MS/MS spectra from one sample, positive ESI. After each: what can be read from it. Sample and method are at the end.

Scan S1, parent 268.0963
79.0543, 0.9
81.0704, 1.0
83.0855, 1.3
86.0966, 1.2
95.0856, 0.9
96.9954, 1.8
109.1015, 1.1
136.0619, 26.6
170.1024, 0.8
172.9774, 1.2
184.1122, 35.2 C13H14N+ loss of C3O3
212.1071, 56.3 C14H14NO+ loss of C2O2
221.9066, 3.1
240.1024, 4.0 C15H14NO2+ loss of CO
249.9003, 0.9
250.1878, 0.9
259.8701, 0.9
268.0962, 100.0 C16H14NO3+ precursor
-> Composition C16H14NO3+; not identified further. Likely class: Coumarins and derivatives. Confidence 1.00. Elutes at 670 s.
Chance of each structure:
- Coumarin 343, O=C(O)c1cc2cc3c4c(c2oc1=O)CCCN4CCC3 as [M+H-H2O]+: 0.30
- Cc1cc(=O)oc2c1c(=O)n1c3c(cccc23)CCC1 as [M+H]+: 0.04
- something else: 0.66

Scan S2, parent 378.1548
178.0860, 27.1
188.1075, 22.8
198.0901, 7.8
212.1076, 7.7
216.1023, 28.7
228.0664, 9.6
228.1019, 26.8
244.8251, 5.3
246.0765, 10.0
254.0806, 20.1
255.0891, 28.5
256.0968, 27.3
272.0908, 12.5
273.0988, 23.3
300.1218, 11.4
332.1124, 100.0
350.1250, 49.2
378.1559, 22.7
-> Precursor loses C2H6O to 332.1124, C6H10O5 to 216.1023. Elutes at 541 s.

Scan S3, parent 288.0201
92.0495, 24.0 C6H6N+ (piece *c1ccc(N)cc1)
93.0528, 25.5
108.0444, 51.2 C6H6NO+
109.0478, 52.0
110.0599, 6.7 C6H8NO+
111.0634, 9.8
132.0137, 6.7
133.0180, 2.9
156.0114, 77.3 C6H6NO2S+ (piece *S(=O)(=O)c1ccc(N)cc1)
157.0150, 100.0
158.0067, 9.7
159.0105, 12.1 C6H7O3S+
288.0201, 36.8 C10H11ClN3O3S+ precursor
-> [M+H]+ of C10H10ClN3O3S, probably Cc1onc(NS(=O)(=O)c2ccc(N)cc2)c1Cl. Confidence 0.73. Elutes at 548 s.
Chance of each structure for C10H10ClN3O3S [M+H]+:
- Cc1onc(NS(=O)(=O)c2ccc(N)cc2)c1Cl: 0.73
- something else: 0.27

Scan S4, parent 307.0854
92.0495, 1.3
93.0336, 8.1 C6H5O+
95.0605, 3.4 C5H7N2+
96.0683, 2.9
108.0445, 4.7 C6H6NO+
120.0444, 10.0 C7H6NO+ (piece *c1ccc(NC=O)cc1)
122.0712, 3.9 C6H8N3+ (piece *Nc1nc(C)cc(C)n1)
123.0791, 14.2 C6H9N3+•
124.0870, 33.8 C6H10N3+ (piece *Nc1nc(C)cc(C)n1)
125.0712, 1.8 C6H9N2O+
136.0394, 9.8 C7H6NO2+
138.0552, 4.2 C7H8NO2+
148.0506, 9.5 C7H6N3O+
184.0064, 17.5 C7H6NO3S+ (piece *S(=O)(=O)c1ccc(NC=O)cc1)
204.0440, 33.9 C6H10N3O3S+
213.1142, 3.6 C12H13N4+ loss of CH2O3S
241.1085, 14.6 C13H13N4O+ loss of H2O2S
307.0855, 100.0 C13H15N4O3S+ precursor
-> [M+H]+ of C13H14N4O3S, probably Cc1cc(C)nc(NS(=O)(=O)c2ccc(NC=O)cc2)n1. Likely class: Benzene and substituted derivatives. Confidence 0.73. Elutes at 511 s.
Chance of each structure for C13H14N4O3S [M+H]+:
- Cc1cc(C)nc(NS(=O)(=O)c2ccc(NC=O)cc2)n1: 0.73
- something else: 0.27

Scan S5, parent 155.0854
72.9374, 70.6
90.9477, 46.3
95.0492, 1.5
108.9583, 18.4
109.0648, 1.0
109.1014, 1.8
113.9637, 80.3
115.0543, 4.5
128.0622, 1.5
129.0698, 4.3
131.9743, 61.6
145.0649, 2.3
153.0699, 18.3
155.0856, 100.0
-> Tentative composition C12H11+. May be an in-source fragment. Some main peaks are unassigned, so the spectrum may be mixed. Elutes at 544 s.

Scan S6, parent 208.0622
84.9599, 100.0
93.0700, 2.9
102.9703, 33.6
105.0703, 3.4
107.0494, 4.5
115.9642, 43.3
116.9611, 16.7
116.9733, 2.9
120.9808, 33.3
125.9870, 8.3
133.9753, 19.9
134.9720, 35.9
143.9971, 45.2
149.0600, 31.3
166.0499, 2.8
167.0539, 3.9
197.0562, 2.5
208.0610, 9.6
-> Reads as calcium adduct ion (CaC4H14N3O4+). Confidence 0.63. Elutes at 659 s.

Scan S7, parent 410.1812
178.0865, 62.3 C10H12NO2+
200.1072, 29.2 C13H14NO+
204.1022, 74.5 C12H14NO2+
222.1128, 28.5 C12H16NO3+
228.1020, 47.3 C14H14NO2+
237.1362, 26.8 C13H19NO3+•
256.0972, 27.7
260.1277, 15.3 C15H18NO3+
272.0917, 32.8
300.0870, 36.6
304.1180, 24.5 C16H18NO5+
318.0971, 21.4
318.1342, 18.1 C17H20NO5+ loss of C3H8O3
332.1127, 27.4 C17H18NO6+ loss of C3H10O2
346.1290, 31.2 C18H20NO6+ loss of C2H8O2
350.1604, 100.0 C18H24NO6+ loss of C2H4O2
378.1552, 43.7 C19H24NO7+ loss of CH4O
382.1867, 71.0 C19H28NO7+ loss of CO
-> Ion C20H28NO8+, likely [M+H]+ of C20H27NO8; structure open. Confidence 0.84. Elutes at 572 s.

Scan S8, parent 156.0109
72.9373, 5.4
73.9379, 2.7
74.0967, 2.3
74.9377, 3.6
78.0339, 1.2
79.0180, 2.8
80.0496, 7.8 C5H6N+ loss of CO2S
90.9477, 2.4
92.0495, 77.1 C6H6N+ (piece *c1ccc(N)cc1)
96.0443, 2.5
108.0444, 100.0 C6H6NO+ loss of OS
110.0601, 41.9
113.9639, 2.6
114.9658, 1.2
115.9643, 7.6
131.9745, 1.3
133.9747, 3.3
156.0116, 5.4 C6H6NO2S+ precursor
-> [M+H-H2O]+ of C6H7NO3S, probably Sulfanilic acid, Nc1ccc(S(=O)(=O)O)cc1. Confidence 0.84. Elutes at 548 s.
Chance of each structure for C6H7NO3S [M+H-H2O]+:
- Sulfanilic acid, Nc1ccc(S(=O)(=O)O)cc1: 0.84
- something else: 0.16

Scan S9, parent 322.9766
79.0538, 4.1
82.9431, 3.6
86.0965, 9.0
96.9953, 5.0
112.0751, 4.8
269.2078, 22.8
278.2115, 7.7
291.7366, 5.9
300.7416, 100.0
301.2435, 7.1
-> Composition C10H9ClKN4O2S+; not identified further. This ion alone may not settle the call. Elutes at 549 s.

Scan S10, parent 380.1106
101.8818, 1.7
133.0646, 2.1 C9H9O+
155.0785, 1.7
212.0722, 3.5
223.0336, 1.9
225.0450, 2.0
240.1020, 4.3 C15H14NO2+
284.0920, 13.7 C16H14NO4+ loss of C3H5NaO2
312.1227, 46.7 C18H18NO4+ loss of CHNaO2
334.1042, 37.2 C18H17NNaO4+ loss of CH2O2
380.1107, 100.0 C19H19NNaO6+ precursor
-> Tentative composition C19H19NNaO6+. This ion alone may not settle the call. Confidence 0.89. Elutes at 617 s.

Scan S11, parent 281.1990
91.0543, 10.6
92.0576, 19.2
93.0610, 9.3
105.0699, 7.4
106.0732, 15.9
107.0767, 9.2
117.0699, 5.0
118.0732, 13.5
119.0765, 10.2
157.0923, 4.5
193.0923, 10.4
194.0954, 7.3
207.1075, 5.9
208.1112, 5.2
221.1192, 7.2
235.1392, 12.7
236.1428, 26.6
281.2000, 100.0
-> Not annotated. Elutes at 543 s.

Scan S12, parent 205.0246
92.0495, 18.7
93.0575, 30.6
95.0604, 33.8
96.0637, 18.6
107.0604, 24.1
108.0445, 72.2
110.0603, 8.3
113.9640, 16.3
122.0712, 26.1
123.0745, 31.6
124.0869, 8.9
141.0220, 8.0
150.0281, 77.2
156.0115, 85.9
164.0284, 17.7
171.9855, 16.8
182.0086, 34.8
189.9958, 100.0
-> Unknown. Elutes at 525 s.

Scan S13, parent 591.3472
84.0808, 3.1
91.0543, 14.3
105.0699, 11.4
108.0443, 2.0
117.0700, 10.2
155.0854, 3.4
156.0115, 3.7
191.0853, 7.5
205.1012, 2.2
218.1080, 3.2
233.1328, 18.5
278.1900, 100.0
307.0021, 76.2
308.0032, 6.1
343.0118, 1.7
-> Ranked ion formulas (unconfirmed): C32H51N2O6S+, score 0.17. Elutes at 546 s.

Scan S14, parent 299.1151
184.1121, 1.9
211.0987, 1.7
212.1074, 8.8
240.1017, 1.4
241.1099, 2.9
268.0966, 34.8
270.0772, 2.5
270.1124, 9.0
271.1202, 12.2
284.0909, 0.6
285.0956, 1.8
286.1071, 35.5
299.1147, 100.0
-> Precursor loses CO to 271.1202. Ranked ion formulas (unconfirmed): C13H20N2O4P+, score 0.55; C14H20ClN2O3+, score 0.12. The first would be C13H19N2O4P as [M+H]+. Elutes at 659 s.

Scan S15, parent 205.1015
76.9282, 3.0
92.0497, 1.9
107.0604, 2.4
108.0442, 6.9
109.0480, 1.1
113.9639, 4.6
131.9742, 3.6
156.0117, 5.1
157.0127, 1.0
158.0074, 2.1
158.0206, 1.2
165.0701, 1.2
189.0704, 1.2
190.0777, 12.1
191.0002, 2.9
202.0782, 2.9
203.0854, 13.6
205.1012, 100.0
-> Tentative composition C16H13+. Elutes at 546 s.

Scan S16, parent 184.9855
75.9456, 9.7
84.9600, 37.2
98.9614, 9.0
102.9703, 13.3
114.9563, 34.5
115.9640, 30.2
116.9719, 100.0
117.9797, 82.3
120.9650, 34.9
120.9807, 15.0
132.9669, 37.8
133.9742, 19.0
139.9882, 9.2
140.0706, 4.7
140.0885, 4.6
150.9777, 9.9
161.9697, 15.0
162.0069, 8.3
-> Likely inorganic or metal-containing ion. Confidence 0.80. Elutes at 639 s.

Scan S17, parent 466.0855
93.0575, 3.5
98.9843, 3.6
108.0445, 20.0 C6H6NO+
154.0612, 19.8 C6H8N3O2+
155.0108, 3.5
155.0690, 26.2 C6H9N3O2+•
156.0116, 57.8 C6H6NO2S+
156.0770, 43.8 C6H10N3O2+
218.0229, 3.6
243.0874, 19.1
245.1044, 6.1
264.0958, 3.5
269.0330, 15.1
287.0453, 7.3
310.0720, 16.6
311.2584, 6.3
322.1287, 5.2
466.0854, 100.0 C18H20N5O6S2+ precursor
-> Tentatively COc1cc(NS(=O)(=O)c2ccc(NS(=O)(=O)c3ccc(N)cc3)cc2)nc(OC)n1 (C18H19N5O6S2, [M+H]+). Likely class: Benzene and substituted derivatives. Confidence 0.61. Elutes at 597 s.
Chance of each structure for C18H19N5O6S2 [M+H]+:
- COc1cc(NS(=O)(=O)c2ccc(NS(=O)(=O)c3ccc(N)cc3)cc2)nc(OC)n1: 0.61
- COc1ncnc(NS(=O)(=O)c2ccc(NS(=O)(=O)c3ccc(N)cc3)cc2)c1OC: 0.08
- something else: 0.31

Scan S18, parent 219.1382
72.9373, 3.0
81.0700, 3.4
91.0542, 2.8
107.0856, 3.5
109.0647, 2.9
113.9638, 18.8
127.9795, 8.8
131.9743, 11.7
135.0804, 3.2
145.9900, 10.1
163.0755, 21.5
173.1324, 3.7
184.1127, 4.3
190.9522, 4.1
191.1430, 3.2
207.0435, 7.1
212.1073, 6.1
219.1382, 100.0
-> Tentative composition C14H19O2+. Elutes at 658 s.

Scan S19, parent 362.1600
174.0912, 2.3 C11H12NO+
190.0860, 3.1 C11H12NO2+
204.1019, 9.5 C12H14NO2+
222.1128, 8.5 C12H16NO3+
228.0659, 7.2 C13H10NO3+
230.0811, 6.6 C13H12NO3+
232.0971, 5.4 C13H14NO3+
232.1325, 3.1 C14H18NO2+
246.0752, 6.1 C13H12NO4+
246.1125, 13.4 C14H16NO3+
258.1123, 5.9 C15H16NO3+
274.1072, 11.5 C15H16NO4+ loss of C4H8O2
290.1386, 2.8 C16H20NO4+ loss of C3H4O2
302.1382, 3.5 C17H20NO4+ loss of C2H4O2
306.1323, 7.7
334.1282, 6.2 C17H20NO6+ loss of C2H4
334.1656, 2.4 C18H24NO5+ loss of CO
362.1600, 100.0 C19H24NO6+ precursor
-> Ion C19H24NO6+, likely [M+H]+ of C19H23NO6; structure open. Confidence 0.71. Elutes at 667 s.

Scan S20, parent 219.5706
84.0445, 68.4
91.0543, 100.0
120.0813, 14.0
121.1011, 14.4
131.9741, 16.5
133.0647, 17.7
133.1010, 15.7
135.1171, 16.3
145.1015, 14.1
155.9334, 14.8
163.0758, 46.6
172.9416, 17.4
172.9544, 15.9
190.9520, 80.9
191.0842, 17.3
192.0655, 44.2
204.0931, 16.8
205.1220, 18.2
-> No annotation. Elutes at 662 s.

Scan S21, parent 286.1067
152.8896, 2.0
158.0725, 1.9
181.1609, 2.2
184.1119, 8.7 C13H14N+
212.1070, 10.3 C14H14NO+ loss of C2H2O3
225.1607, 4.5
238.9899, 8.4
268.0967, 82.8 C16H14NO3+ loss of H2O
286.1071, 100.0 C16H16NO4+ precursor
-> [M+H]+ of C16H15NO4, probably Coumarin 343, O=C(O)c1cc2cc3c4c(c2oc1=O)CCCN4CCC3. Likely class: Coumarins and derivatives. Confidence 0.81. Elutes at 661 s.
Chance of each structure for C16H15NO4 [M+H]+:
- Coumarin 343, O=C(O)c1cc2cc3c4c(c2oc1=O)CCCN4CCC3: 0.81
- something else: 0.19

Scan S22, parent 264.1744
70.0653, 16.9 C4H8N+
84.9596, 4.2
91.0543, 84.8 C7H7+ benzyl/tropylium
96.9953, 6.2
105.0700, 69.9 C8H9+
117.0698, 63.3 C9H9+
136.1338, 4.2
141.0693, 4.6 C11H9+
155.0855, 23.4 C12H11+
178.0775, 6.7
191.0848, 38.2 C15H11+ loss of C4H11N
203.0845, 6.5
204.0925, 5.4
205.1012, 9.1 C16H13+ (piece *C=C1c2ccccc2CCc2ccccc21)
218.1098, 35.4 C17H14+•
233.1327, 95.5 C18H17+ loss of CH5N
240.9646, 8.8
264.1746, 100.0 C19H22N+ precursor
-> [M+H]+ of C19H21N, probably Nortriptyline, CNCCC=C1c2ccccc2CCc2ccccc21. Likely class: Dibenzocycloheptenes. Confidence 0.75. Elutes at 541 s.
Chance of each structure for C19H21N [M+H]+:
- Nortriptyline, CNCCC=C1c2ccccc2CCc2ccccc21: 0.75
- something else: 0.25

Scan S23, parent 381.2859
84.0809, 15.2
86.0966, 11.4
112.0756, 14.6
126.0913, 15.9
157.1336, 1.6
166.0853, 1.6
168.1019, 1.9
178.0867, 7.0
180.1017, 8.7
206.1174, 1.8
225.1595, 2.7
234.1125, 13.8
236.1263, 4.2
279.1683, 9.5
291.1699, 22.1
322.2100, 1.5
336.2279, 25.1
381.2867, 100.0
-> Precursor loses C2H7N to 336.2279. Ranked ion formulas (unconfirmed): C20H37N4O3+, score 0.09. Elutes at 675 s.

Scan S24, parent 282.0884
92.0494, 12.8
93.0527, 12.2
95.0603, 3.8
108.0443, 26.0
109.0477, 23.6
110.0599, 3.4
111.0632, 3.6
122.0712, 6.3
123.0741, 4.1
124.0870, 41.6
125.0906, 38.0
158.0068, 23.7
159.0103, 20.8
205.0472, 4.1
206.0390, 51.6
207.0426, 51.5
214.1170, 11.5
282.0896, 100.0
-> Unknown. Elutes at 527 s.

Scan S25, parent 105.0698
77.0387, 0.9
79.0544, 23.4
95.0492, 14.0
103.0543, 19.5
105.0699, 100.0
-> Composition C8H9+; not identified further. Elutes at 542 s.

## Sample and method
Mass spectrometer: Q Exactive
Preparation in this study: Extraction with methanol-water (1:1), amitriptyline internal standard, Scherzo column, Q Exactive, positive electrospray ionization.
Sample: method: Scherzo column, positive ESI, Q Exactive; run type: pooled QC
Dataset: Tomato Endophyte Positive Mode
Accession: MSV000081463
